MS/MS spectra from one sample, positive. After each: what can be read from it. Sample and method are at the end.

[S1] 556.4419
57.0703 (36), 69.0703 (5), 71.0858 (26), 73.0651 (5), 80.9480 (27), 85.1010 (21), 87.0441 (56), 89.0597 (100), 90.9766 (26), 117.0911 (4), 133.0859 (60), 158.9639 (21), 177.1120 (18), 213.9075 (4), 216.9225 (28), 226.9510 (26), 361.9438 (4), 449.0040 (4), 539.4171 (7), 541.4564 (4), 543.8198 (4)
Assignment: [M+NH4]+ of C28H58O9; probably Octaethylene glycol monododecyl ether, CCCCCCCCCCCCOCCOCCOCCOCCOCCOCCOCCOCCO or a near isomer. Estimated probability 0.71. RT 420 s.
Peak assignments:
- m/z 539.4171 C28H59O9+ loss of NH3
- m/z 177.1120 C8H17O4+
- m/z 133.0859 C6H13O3+
- m/z 89.0597 C4H9O2+
- m/z 87.0441 C4H7O2+
- m/z 85.1010 C6H13+
- m/z 73.0651 C4H9O+
- m/z 71.0858 C5H11+
- m/z 69.0703 C5H9+
- m/z 57.0703 C4H9+
Possible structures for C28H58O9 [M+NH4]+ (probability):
- 0.71 Octaethylene glycol monododecyl ether, CCCCCCCCCCCCOCCOCCOCCOCCOCCOCCOCCOCCO
- 0.29 other

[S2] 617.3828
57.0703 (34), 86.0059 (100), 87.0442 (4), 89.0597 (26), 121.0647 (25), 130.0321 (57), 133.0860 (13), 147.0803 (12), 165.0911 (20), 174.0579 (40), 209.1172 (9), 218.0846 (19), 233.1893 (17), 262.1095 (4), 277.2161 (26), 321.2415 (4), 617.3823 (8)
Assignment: Small ions: 133.0860 C6H13O3+, 121.0647 C8H9O+, 89.0597 C4H9O2+, 57.0703 C4H9+. Commonly read as 89.0597 (polyethylene glycol unit), though other structures fit. RT 431 s.

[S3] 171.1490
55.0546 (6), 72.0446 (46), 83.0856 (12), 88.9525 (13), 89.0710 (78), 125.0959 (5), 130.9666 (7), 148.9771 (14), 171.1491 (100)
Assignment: Likely 3-Cyclohexyl-1,1-dimethylurea, CN(C)C(=O)NC1CCCCC1 (C9H18N2O, [M+H]+). Estimated probability 0.73. RT 429 s.
Peak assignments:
- m/z 171.1491 C9H19N2O+ precursor
- m/z 125.0959 C8H13O+ loss of CH6N2
- m/z 89.0710 C3H9N2O+ loss of C6H10
- m/z 83.0856 C6H11+ loss of C3H8N2O
- m/z 72.0446 C3H6NO+ loss of C6H13N
- m/z 55.0546 C4H7+ loss of C5H12N2O
Possible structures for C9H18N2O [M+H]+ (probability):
- 0.73 3-Cyclohexyl-1,1-dimethylurea, CN(C)C(=O)NC1CCCCC1
- 0.27 other

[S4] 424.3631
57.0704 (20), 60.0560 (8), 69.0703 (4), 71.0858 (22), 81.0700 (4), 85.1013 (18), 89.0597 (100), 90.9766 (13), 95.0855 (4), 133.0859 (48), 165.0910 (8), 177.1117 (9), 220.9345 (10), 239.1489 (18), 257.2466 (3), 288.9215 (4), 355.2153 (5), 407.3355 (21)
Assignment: [M+NH4]+ of C22H46O6; probably Laureth-5, CCCCCCCCCCCCOCCOCCOCCOCCOCCO or a near isomer. Class: Organooxygen compounds. Estimated probability 0.78. RT 422 s.
Peak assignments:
- m/z 407.3355 C22H47O6+ loss of NH3
- m/z 239.1489 C10H23O6+ loss of C12H27N
- m/z 165.0910 C10H13O2+
- m/z 95.0855 C7H11+
- m/z 85.1013 C6H13+
- m/z 81.0700 C6H9+
- m/z 71.0858 C5H11+
- m/z 69.0703 C5H9+
- m/z 57.0704 C4H9+
Possible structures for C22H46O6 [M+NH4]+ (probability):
- 0.78 Laureth-5, CCCCCCCCCCCCOCCOCCOCCOCCOCCO
- 0.22 other

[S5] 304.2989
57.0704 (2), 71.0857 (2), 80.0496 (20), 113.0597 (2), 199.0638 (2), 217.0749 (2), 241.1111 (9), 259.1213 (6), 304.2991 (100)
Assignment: [M]+ of C21H38N; probably Cetylpyridinium, CCCCCCCCCCCCCCCC[n+]1ccccc1 or a near isomer. A better scan would help confirm this. Estimated probability 0.86. RT 413 s.
Peak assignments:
- m/z 304.2991 C21H38N+ precursor
- m/z 80.0496 C5H6N+
- m/z 71.0857 C5H11+
- m/z 57.0704 C4H9+
Possible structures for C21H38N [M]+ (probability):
- 0.86 Cetylpyridinium, CCCCCCCCCCCCCCCC[n+]1ccccc1
- 0.14 other

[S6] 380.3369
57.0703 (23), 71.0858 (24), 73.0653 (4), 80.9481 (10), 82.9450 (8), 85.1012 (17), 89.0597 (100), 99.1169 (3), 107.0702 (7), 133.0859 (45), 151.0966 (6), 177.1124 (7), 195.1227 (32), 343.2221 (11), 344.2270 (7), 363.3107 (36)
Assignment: [M+NH4]+ of C20H42O5; probably 3,6,9,12-Tetraoxatetracosan-1-ol, CCCCCCCCCCCCOCCOCCOCCOCCO or a near isomer. Estimated probability 0.79. RT 423 s.
Peak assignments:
- m/z 363.3107 C20H43O5+ loss of NH3
- m/z 195.1227 C8H19O5+ loss of C12H27N
- m/z 151.0966 C6H15O4+
- m/z 107.0702 C4H11O3+
- m/z 85.1012 C6H13+
- m/z 73.0653 C4H9O+
- m/z 71.0858 C5H11+
- m/z 57.0703 C4H9+
Possible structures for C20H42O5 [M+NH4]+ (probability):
- 0.79 3,6,9,12-Tetraoxatetracosan-1-ol, CCCCCCCCCCCCOCCOCCOCCOCCO
- 0.05 2-[2-[2-[2-(5-methylundecoxy)ethoxy]ethoxy]ethoxy]ethanol, CCCCCCC(C)CCCCOCCOCCOCCOCCO
- 0.16 other

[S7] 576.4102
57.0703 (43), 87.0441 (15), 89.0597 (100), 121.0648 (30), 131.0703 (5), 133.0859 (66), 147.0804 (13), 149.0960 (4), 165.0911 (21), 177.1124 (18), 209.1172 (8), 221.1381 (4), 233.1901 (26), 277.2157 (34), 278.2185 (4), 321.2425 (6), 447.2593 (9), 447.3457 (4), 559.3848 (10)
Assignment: Tentatively Anapoe-X-114, CC(C)(C)CC(C)(C)c1ccc(OCCOCCOCCOCCOCCOCCOCCOCCO)cc1 (C30H54O9, [M+NH4]+). Estimated probability 0.54. RT 414 s.
Peak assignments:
- m/z 559.3848 C30H55O9+ loss of NH3
- m/z 447.2593 C22H39O9+ loss of C8H19N
- m/z 277.2157 C18H29O2+
- m/z 233.1901 C16H25O+
- m/z 209.1172 C12H17O3+
- m/z 177.1124 C8H17O4+
- m/z 165.0911 C10H13O2+
- m/z 149.0960 C10H13O+
- m/z 147.0804 C10H11O+
- m/z 133.0859 C6H13O3+
- m/z 131.0703 C6H11O3+
- m/z 121.0648 C8H9O+
- m/z 89.0597 C4H9O2+
- m/z 87.0441 C4H7O2+
- m/z 57.0703 C4H9+
Possible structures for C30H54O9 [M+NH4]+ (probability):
- 0.54 Anapoe-X-114, CC(C)(C)CC(C)(C)c1ccc(OCCOCCOCCOCCOCCOCCOCCOCCO)cc1
- 0.11 CCCCCCCCc1ccc(OCCOCCOCCOCCOCCOCCOCCOCCO)cc1
- 0.35 other

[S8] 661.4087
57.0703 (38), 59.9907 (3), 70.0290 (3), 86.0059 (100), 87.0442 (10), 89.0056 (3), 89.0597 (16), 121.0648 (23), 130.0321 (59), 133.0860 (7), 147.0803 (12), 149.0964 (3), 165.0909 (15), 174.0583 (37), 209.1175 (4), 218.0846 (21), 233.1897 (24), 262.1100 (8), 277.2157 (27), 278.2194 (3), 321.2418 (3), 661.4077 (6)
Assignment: Small ions: 133.0860 C6H13O3+, 121.0648 C8H9O+, 89.0597 C4H9O2+, 87.0442 C4H7O2+, 57.0703 C4H9+. Commonly read as 89.0597 (polyethylene glycol unit), though other structures fit. RT 428 s.

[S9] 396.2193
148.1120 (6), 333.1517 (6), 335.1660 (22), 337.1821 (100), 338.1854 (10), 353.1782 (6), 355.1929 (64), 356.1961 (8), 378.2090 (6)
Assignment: Ranked ion formulas (unconfirmed): C21H34NO4S+ (75% of fragment height). If C21H34NO4S+: fragments: 378.2090 C21H32NO3S+, 355.1929 C19H31O4S+, 353.1782 C19H29O4S+, 337.1821 C19H29O3S+, 335.1660 C19H27O3S+, 333.1517 C19H25O3S+, 148.1120 C10H14N+. RT 414 s.

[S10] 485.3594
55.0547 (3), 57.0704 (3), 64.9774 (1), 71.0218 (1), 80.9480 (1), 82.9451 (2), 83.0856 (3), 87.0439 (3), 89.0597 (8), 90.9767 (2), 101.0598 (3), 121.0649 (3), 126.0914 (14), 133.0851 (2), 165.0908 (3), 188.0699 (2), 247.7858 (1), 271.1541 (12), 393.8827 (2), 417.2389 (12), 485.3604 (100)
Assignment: Best ion formula, uncertain: C26H49N2O6+. Another ion of the same compound would help confirm this. Estimated probability 0.62. RT 419 s.
Peak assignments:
- m/z 485.3604 C26H49N2O6+ precursor
- m/z 271.1541 C14H23O5+
- m/z 188.0699 C11H10NO2+
- m/z 165.0908 C10H13O2+
- m/z 126.0914 C7H12NO+
- m/z 121.0649 C8H9O+
- m/z 101.0598 C5H9O2+
- m/z 87.0439 C4H7O2+
- m/z 83.0856 C6H11+
- m/z 57.0704 C4H9+
- m/z 55.0547 C4H7+

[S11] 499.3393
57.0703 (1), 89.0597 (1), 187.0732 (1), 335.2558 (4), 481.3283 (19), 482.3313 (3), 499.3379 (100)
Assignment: C29H48NaO5+; most likely C29H48O5 as [M+Na]+. No structure assigned. A better scan would help confirm this. Estimated probability 0.91. RT 412 s.
Peak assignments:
- m/z 499.3379 C29H48NaO5+ precursor
- m/z 481.3283 C29H46NaO4+ loss of H2O
- m/z 335.2558 C19H36NaO3+ loss of C10H12O2
- m/z 187.0732 C10H12NaO2+

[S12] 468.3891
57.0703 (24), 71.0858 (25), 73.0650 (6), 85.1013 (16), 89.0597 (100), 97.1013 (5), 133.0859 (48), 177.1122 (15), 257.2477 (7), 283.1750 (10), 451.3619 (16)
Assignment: [M+NH4]+ of C24H50O7; a weak lead is Hexaethylene glycol monododecyl ether, CCCCCCCCCCCCOCCOCCOCCOCCOCCOCCO or something close to it. Estimated probability 0.57. RT 421 s.
Peak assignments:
- m/z 451.3619 C24H51O7+ loss of NH3
- m/z 283.1750 C12H27O7+ loss of C12H27N
- m/z 257.2477 C16H33O2+
- m/z 97.1013 C7H13+
- m/z 85.1013 C6H13+
- m/z 73.0650 C4H9O+
- m/z 71.0858 C5H11+
- m/z 57.0703 C4H9+
Possible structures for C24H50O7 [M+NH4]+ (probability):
- 0.57 Hexaethylene glycol monododecyl ether, CCCCCCCCCCCCOCCOCCOCCOCCOCCOCCO
- 0.43 other

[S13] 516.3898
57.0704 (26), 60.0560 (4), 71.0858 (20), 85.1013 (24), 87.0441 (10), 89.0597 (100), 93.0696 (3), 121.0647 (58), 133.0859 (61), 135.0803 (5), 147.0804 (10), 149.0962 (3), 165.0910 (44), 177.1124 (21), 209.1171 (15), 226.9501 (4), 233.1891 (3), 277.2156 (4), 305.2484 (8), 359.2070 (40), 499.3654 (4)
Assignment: [M+NH4]+ of C28H50O7; a weak lead is CCCCCCCCCCc1ccc(OCCOCCOCCOCCOCCOCCO)cc1 or something close to it. Estimated probability 0.52. RT 426 s.
Peak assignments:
- m/z 499.3654 C28H51O7+ loss of NH3
- m/z 359.2070 C18H31O7+ loss of C10H23N
- m/z 209.1171 C12H17O3+
- m/z 165.0910 C10H13O2+
- m/z 147.0804 C10H11O+
- m/z 135.0803 C9H11O+
- m/z 121.0647 C8H9O+
- m/z 87.0441 C4H7O2+
- m/z 85.1013 C6H13+
- m/z 71.0858 C5H11+
- m/z 57.0704 C4H9+
Possible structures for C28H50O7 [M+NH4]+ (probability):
- 0.30 CCCCCCCCCCc1ccc(OCCOCCOCCOCCOCCOCCO)cc1
- 0.03 CCCCCCCC(C)(C)c1ccc(OCCOCCOCCOCCOCCOCCO)cc1 (in silico)
- 0.67 other

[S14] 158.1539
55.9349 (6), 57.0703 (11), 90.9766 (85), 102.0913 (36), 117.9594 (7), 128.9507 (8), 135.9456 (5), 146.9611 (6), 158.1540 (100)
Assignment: C9H20NO+; most likely C9H19NO as [M+H]+. No structure assigned. RT 430 s.

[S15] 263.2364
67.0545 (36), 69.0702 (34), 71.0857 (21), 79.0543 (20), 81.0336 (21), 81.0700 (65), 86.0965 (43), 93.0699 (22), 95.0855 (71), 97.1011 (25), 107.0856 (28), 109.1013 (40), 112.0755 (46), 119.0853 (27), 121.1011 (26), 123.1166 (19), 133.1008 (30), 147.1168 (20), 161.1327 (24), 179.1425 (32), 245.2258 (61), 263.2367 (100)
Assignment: Neutral losses: H2O to 245.2258. Small ions: 161.1327 C12H17+, 147.1168 C11H15+, 133.1008 C10H13+, 123.1166 C9H15+, 121.1011 C9H13+, 119.0853 C9H11+, 109.1013 C8H13+, 107.0856 C8H11+, 97.1011 C7H13+, 95.0855 C7H11+, 93.0699 C7H9+, 81.0700 C6H9+, 81.0336 C5H5O+, 79.0543 C6H7+, 71.0857 C5H11+, 69.0702 C5H9+, 67.0545 C5H7+. RT 425 s.

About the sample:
Species: Homo sapiens
MS platform: Q Exactive
Study design: Human stool samples were stored either dry or in buffer to optimise fecal metabolomics sample handling. Paired samples from the same specimens were compared between the two storage conditions, alongside blanks, washes and standard mixes.
Preparation in this study: Fecal samples (200 mg in 1 ml) extracted and analysed by C18 reversed-phase UHPLC on a Thermo Q Exactive in positive mode.
Sample: treatment: stored in buffer; method: C18 RP UHPLC positive, Q Exactive; material: stool
Dataset: Neurogerm Core buffer-stored samples.
Repository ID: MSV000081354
